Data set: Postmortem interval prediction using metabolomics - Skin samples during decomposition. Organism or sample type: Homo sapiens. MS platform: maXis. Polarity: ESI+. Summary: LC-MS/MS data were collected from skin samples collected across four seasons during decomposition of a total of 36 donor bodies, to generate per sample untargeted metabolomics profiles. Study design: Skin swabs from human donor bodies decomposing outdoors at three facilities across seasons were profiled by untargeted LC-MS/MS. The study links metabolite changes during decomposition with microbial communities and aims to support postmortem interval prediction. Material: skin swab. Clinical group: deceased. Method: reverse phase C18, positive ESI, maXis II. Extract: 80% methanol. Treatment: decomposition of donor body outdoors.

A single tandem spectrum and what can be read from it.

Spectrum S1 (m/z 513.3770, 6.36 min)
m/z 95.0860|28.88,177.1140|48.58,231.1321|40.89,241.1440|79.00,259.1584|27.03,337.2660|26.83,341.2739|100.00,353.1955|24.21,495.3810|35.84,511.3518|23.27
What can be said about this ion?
By mass alone: 95.0860 C7H11+.
